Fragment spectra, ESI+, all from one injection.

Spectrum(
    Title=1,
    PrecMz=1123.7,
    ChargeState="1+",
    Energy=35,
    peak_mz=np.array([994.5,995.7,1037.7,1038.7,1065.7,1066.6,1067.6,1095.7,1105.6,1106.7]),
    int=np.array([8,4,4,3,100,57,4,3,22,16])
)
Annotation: Best ion formula, uncertain: C60H92N8NaO11+. The call may need more than this one scan. (p = 0.59). Eluted at 922 s.
Structure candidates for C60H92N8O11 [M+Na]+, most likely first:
- Aureobasidin A, CCC(C)C1NC(=O)C2CCCN2C(=O)C(Cc2ccccc2)N(C)C(=O)C(Cc2ccccc2)NC(=O)C(C(C)C)N(C)C(=O)C(C(C)CC)OC(=O)C(C(C)(C)O)N(C)C(=O)C(CC(C)C)NC(=O)C(C(C)C)N(C)C1=O: 0.30
- not listed: 0.70

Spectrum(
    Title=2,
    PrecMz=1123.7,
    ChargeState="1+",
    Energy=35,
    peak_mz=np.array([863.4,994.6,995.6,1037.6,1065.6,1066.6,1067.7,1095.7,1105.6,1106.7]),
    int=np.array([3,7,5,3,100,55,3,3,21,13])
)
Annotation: Best ion formula, uncertain: C60H92N8NaO11+. The call may need more than this one scan. (p = 0.68). Eluted at 923 s.
Structure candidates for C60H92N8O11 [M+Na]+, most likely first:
- Aureobasidin A, CCC(C)C1NC(=O)C2CCCN2C(=O)C(Cc2ccccc2)N(C)C(=O)C(Cc2ccccc2)NC(=O)C(C(C)C)N(C)C(=O)C(C(C)CC)OC(=O)C(C(C)(C)O)N(C)C(=O)C(CC(C)C)NC(=O)C(C(C)C)N(C)C1=O: 0.46
- not listed: 0.54

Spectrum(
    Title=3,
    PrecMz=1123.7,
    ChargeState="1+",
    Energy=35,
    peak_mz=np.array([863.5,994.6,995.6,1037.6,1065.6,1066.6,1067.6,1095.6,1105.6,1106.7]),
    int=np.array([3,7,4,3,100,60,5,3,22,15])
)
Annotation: Best ion formula, uncertain: C60H92N8NaO11+. The call may need more than this one scan. Eluted at 924 s.

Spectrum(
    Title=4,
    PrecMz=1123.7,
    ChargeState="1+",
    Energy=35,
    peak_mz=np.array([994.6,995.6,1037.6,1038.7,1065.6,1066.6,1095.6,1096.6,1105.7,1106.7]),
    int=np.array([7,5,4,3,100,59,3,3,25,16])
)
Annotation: Best ion formula, uncertain: C60H92N8NaO11+. The call may need more than this one scan. (p = 0.69). Eluted at 925 s.
Structure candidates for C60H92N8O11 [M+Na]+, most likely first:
- Aureobasidin A, CCC(C)C1NC(=O)C2CCCN2C(=O)C(Cc2ccccc2)N(C)C(=O)C(Cc2ccccc2)NC(=O)C(C(C)C)N(C)C(=O)C(C(C)CC)OC(=O)C(C(C)(C)O)N(C)C(=O)C(CC(C)C)NC(=O)C(C(C)C)N(C)C1=O: 0.46
- not listed: 0.54

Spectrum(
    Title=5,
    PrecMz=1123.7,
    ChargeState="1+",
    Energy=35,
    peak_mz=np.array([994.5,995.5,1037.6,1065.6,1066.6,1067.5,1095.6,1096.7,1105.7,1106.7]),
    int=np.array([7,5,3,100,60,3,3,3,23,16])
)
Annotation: Best ion formula, uncertain: C60H92N8NaO11+. The call may need more than this one scan. (p = 0.71). Eluted at 926 s.
Structure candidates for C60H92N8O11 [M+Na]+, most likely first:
- Aureobasidin A, CCC(C)C1NC(=O)C2CCCN2C(=O)C(Cc2ccccc2)N(C)C(=O)C(Cc2ccccc2)NC(=O)C(C(C)C)N(C)C(=O)C(C(C)CC)OC(=O)C(C(C)(C)O)N(C)C(=O)C(CC(C)C)NC(=O)C(C(C)C)N(C)C1=O: 0.46
- not listed: 0.54

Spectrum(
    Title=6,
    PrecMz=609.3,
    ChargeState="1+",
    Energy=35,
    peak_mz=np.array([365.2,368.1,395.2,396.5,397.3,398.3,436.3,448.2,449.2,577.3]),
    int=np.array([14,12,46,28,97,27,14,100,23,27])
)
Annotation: Tentatively Reserpine, COC(=O)C1C2CC3c4[nH]c5cc(OC)ccc5c4CCN3CC2CC(OC(=O)c2cc(OC)c(OC)c(OC)c2)C1OC (C33H40N2O9, [M+H]+). The call may need more than this one scan. (p = 0.52). Eluted at 930 s.
Structure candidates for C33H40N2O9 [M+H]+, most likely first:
- Reserpine, COC(=O)C1C2CC3c4[nH]c5cc(OC)ccc5c4CCN3CC2CC(OC(=O)c2cc(OC)c(OC)c(OC)c2)C1OC: 0.52
- Methoserpidine, COC(=O)C1C2CC3c4[nH]c5ccc(OC)cc5c4CCN3CC2CC(OC(=O)c2cc(OC)c(OC)c(OC)c2)C1OC: 0.07
- not listed: 0.41

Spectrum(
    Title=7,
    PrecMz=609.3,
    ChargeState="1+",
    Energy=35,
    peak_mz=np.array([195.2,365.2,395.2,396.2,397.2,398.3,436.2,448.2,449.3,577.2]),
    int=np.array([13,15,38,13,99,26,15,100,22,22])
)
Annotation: Tentatively Reserpine, COC(=O)C1C2CC3c4[nH]c5cc(OC)ccc5c4CCN3CC2CC(OC(=O)c2cc(OC)c(OC)c(OC)c2)C1OC (C33H40N2O9, [M+H]+). The call may need more than this one scan. (p = 0.52). Eluted at 931 s.
Structure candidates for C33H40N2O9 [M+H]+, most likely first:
- Reserpine, COC(=O)C1C2CC3c4[nH]c5cc(OC)ccc5c4CCN3CC2CC(OC(=O)c2cc(OC)c(OC)c(OC)c2)C1OC: 0.52
- Methoserpidine, COC(=O)C1C2CC3c4[nH]c5ccc(OC)cc5c4CCN3CC2CC(OC(=O)c2cc(OC)c(OC)c(OC)c2)C1OC: 0.07
- not listed: 0.41

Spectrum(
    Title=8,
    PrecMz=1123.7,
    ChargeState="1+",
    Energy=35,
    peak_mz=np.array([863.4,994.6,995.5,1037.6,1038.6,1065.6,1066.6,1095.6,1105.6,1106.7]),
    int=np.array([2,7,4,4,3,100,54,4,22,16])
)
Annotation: Best ion formula, uncertain: C60H92N8NaO11+. The call may need more than this one scan. (p = 0.51). Eluted at 932 s.
Structure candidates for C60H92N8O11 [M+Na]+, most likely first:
- Aureobasidin A, CCC(C)C1NC(=O)C2CCCN2C(=O)C(Cc2ccccc2)N(C)C(=O)C(Cc2ccccc2)NC(=O)C(C(C)C)N(C)C(=O)C(C(C)CC)OC(=O)C(C(C)(C)O)N(C)C(=O)C(CC(C)C)NC(=O)C(C(C)C)N(C)C1=O: 0.30
- not listed: 0.70

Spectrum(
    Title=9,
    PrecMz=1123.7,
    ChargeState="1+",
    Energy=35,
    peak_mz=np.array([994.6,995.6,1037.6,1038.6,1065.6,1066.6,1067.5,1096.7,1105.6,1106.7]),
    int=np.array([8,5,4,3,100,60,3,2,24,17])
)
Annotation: Best ion formula, uncertain: C60H92N8NaO11+. The call may need more than this one scan. (p = 0.51). Eluted at 933 s.
Structure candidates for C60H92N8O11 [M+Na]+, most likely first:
- Aureobasidin A, CCC(C)C1NC(=O)C2CCCN2C(=O)C(Cc2ccccc2)N(C)C(=O)C(Cc2ccccc2)NC(=O)C(C(C)C)N(C)C(=O)C(C(C)CC)OC(=O)C(C(C)(C)O)N(C)C(=O)C(CC(C)C)NC(=O)C(C(C)C)N(C)C1=O: 0.30
- not listed: 0.70

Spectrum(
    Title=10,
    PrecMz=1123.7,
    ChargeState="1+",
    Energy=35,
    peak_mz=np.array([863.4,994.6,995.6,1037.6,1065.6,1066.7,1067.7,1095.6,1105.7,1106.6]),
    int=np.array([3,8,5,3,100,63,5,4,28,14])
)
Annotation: Best ion formula, uncertain: C60H92N8NaO11+. The call may need more than this one scan. Eluted at 934 s.

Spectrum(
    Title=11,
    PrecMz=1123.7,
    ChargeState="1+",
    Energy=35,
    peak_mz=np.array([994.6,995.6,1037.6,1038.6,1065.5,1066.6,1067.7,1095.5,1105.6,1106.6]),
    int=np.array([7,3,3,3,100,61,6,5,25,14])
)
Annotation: Best ion formula, uncertain: C60H92N8NaO11+. The call may need more than this one scan. Eluted at 936 s.

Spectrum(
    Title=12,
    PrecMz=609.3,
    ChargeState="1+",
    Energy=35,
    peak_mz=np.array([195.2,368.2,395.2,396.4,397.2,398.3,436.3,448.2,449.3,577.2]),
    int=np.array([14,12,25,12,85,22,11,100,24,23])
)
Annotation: Tentatively Reserpine, COC(=O)C1C2CC3c4[nH]c5cc(OC)ccc5c4CCN3CC2CC(OC(=O)c2cc(OC)c(OC)c(OC)c2)C1OC (C33H40N2O9, [M+H]+). The call may need more than this one scan. (p = 0.53). Eluted at 938 s.
Structure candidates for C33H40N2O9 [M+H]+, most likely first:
- Reserpine, COC(=O)C1C2CC3c4[nH]c5cc(OC)ccc5c4CCN3CC2CC(OC(=O)c2cc(OC)c(OC)c(OC)c2)C1OC: 0.53
- Methoserpidine, COC(=O)C1C2CC3c4[nH]c5ccc(OC)cc5c4CCN3CC2CC(OC(=O)c2cc(OC)c(OC)c(OC)c2)C1OC: 0.07
- not listed: 0.40

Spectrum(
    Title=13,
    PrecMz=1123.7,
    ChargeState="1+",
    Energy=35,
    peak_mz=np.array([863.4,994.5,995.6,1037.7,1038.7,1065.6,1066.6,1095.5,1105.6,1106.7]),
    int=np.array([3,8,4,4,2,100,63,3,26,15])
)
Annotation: Best ion formula, uncertain: C60H92N8NaO11+. The call may need more than this one scan. (p = 0.51). Eluted at 939 s.
Structure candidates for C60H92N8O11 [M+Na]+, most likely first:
- Aureobasidin A, CCC(C)C1NC(=O)C2CCCN2C(=O)C(Cc2ccccc2)N(C)C(=O)C(Cc2ccccc2)NC(=O)C(C(C)C)N(C)C(=O)C(C(C)CC)OC(=O)C(C(C)(C)O)N(C)C(=O)C(CC(C)C)NC(=O)C(C(C)C)N(C)C1=O: 0.30
- not listed: 0.70

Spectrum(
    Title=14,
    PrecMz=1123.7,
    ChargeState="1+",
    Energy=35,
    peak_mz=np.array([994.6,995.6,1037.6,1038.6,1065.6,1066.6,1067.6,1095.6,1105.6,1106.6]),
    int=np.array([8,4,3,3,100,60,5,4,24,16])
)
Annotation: Best ion formula, uncertain: C60H92N8NaO11+. The call may need more than this one scan. (p = 0.50). Eluted at 942 s.
Structure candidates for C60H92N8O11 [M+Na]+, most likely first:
- Aureobasidin A, CCC(C)C1NC(=O)C2CCCN2C(=O)C(Cc2ccccc2)N(C)C(=O)C(Cc2ccccc2)NC(=O)C(C(C)C)N(C)C(=O)C(C(C)CC)OC(=O)C(C(C)(C)O)N(C)C(=O)C(CC(C)C)NC(=O)C(C(C)C)N(C)C1=O: 0.30
- not listed: 0.70

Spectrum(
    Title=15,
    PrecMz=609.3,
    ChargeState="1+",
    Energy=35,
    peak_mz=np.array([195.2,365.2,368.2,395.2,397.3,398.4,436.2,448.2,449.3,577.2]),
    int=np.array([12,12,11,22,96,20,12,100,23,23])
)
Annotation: Tentatively Reserpine, COC(=O)C1C2CC3c4[nH]c5cc(OC)ccc5c4CCN3CC2CC(OC(=O)c2cc(OC)c(OC)c(OC)c2)C1OC (C33H40N2O9, [M+H]+). The call may need more than this one scan. (p = 0.54). Eluted at 945 s.
Structure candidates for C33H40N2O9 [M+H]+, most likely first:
- Reserpine, COC(=O)C1C2CC3c4[nH]c5cc(OC)ccc5c4CCN3CC2CC(OC(=O)c2cc(OC)c(OC)c(OC)c2)C1OC: 0.54
- Methoserpidine, COC(=O)C1C2CC3c4[nH]c5ccc(OC)cc5c4CCN3CC2CC(OC(=O)c2cc(OC)c(OC)c(OC)c2)C1OC: 0.07
- not listed: 0.39

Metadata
Acquired on: LTQ-FT (Thermo Fisher Scientific)
Sample: a blank or control run
Project: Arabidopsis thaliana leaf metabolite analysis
